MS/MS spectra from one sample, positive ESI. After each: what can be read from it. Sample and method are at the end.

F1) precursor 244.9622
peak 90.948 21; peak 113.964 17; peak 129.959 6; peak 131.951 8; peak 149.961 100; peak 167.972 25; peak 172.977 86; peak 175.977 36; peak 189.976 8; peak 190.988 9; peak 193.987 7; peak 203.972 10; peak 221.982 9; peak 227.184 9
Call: Reads as inorganic or metal-containing ion. Confidence 0.65. Observed at 0.3 min.

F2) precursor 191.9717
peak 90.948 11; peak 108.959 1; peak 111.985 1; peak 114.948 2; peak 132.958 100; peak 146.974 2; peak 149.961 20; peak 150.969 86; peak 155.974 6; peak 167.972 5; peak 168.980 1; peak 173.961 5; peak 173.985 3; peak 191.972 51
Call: Reads as inorganic or metal-containing ion. Confidence 0.80. Observed at 0.3 min.

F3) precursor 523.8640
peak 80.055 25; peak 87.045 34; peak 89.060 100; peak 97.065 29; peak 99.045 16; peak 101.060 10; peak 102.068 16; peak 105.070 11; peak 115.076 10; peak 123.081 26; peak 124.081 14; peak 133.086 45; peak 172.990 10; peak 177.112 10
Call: By mass alone: 115.076 C6H11O2+, 105.070 C8H9+, 101.060 C5H9O2+, 99.045 C5H7O2+, 97.065 C6H9O+, 89.060 C4H9O2+, 87.045 C4H7O2+. Commonly read as 89.060 (polyethylene glycol unit), though other structures fit. Observed at 0.3 min.

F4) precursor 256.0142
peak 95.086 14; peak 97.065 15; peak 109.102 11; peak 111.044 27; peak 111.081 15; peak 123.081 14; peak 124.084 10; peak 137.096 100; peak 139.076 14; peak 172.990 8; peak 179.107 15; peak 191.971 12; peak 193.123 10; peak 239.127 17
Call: No confident match or formula. Observed at 0.3 min.

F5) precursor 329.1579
peak 97.065 10 "C6H9O+"; peak 101.060 4 "C5H9O2+"; peak 109.065 4 "C7H9O+"; peak 113.060 5 "C6H9O2+"; peak 123.042 23; peak 123.081 9; peak 137.057 24 "C6H10NaO2+"; peak 138.065 5; peak 165.052 5 "C7H10NaO3+"; peak 181.084 13 "C8H14NaO3+"; peak 183.063 23 "C7H12NaO4+"; peak 197.079 18 "C8H14NaO4+"; peak 255.121 42 "C11H20NaO5+ (loss of C3H6O2)"; peak 329.157 100 "precursor"
Call: Ion C14H26NaO7+, likely [M+Na]+ of C14H26O7; structure open. Confidence 0.80. Observed at 0.3 min.

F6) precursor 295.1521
peak 123.042 41; peak 123.081 12; peak 137.058 8 "C6H10NaO2+"; peak 177.089 6 "C9H14NaO2+"; peak 179.068 6 "C8H12NaO3+"; peak 179.105 7 "C9H16NaO2+"; peak 181.084 23 "C8H14NaO3+"; peak 195.099 7 "C9H16NaO3+"; peak 207.100 9 "C10H16NaO3+ (loss of C4H8O2)"; peak 221.115 7 "C11H18NaO3+ (loss of C3H6O2)"; peak 235.131 9 "C12H20NaO3+ (loss of C2H4O2)"; peak 237.110 25 "C11H18NaO4+ (loss of C3H6O)"; peak 277.143 7 "C14H22NaO4+ (loss of H2O)"; peak 295.153 100 "precursor"
Call: Ion C14H24NaO5+, likely [M+Na]+ of C14H24O5; structure open. Confidence 0.74. Observed at 0.3 min.

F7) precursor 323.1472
peak 97.065 5 "C6H9O+"; peak 123.042 7; peak 123.081 8; peak 137.057 8 "C6H10NaO2+"; peak 177.089 3 "C9H14NaO2+"; peak 193.084 7 "C9H14NaO3+"; peak 209.079 13 "C9H14NaO4+"; peak 235.131 9 "C12H20NaO3+ (loss of C3H4O3)"; peak 249.111 3 "C12H18NaO4+ (loss of C3H6O2)"; peak 263.125 7 "C13H20NaO4+ (loss of C2H4O2)"; peak 265.105 12 "C12H18NaO5+ (loss of C3H6O)"; peak 277.141 3 "C14H22NaO4+ (loss of CH2O2)"; peak 305.136 3 "C15H22NaO5+ (loss of H2O)"; peak 323.147 100 "precursor"
Call: Best ion formula, uncertain: C15H24NaO6+. This ion alone may not settle the call. Confidence 0.65. Observed at 0.3 min.

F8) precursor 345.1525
peak 97.065 20 "C6H9O+"; peak 99.045 9 "C5H7O2+"; peak 101.060 12 "C5H9O2+"; peak 109.065 12 "C7H9O+"; peak 111.081 8 "C7H11O+"; peak 123.042 100; peak 123.081 16; peak 137.057 57 "C6H10NaO2+"; peak 165.052 7 "C7H10NaO3+"; peak 169.086 13 "C9H13O3+"; peak 179.068 17 "C8H12NaO3+"; peak 197.079 73 "C8H14NaO4+"; peak 271.115 45 "C11H20NaO6+ (loss of C3H6O2)"; peak 345.153 92 "precursor"
Call: Ion C14H26NaO8+, likely [M+Na]+ of C14H26O8; structure open. Confidence 0.74. Observed at 0.3 min.

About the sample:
Acquired on: Q Exactive
Method: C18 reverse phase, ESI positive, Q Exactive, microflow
Run type: blank
Study: 09182020 Mouse diet study microflow
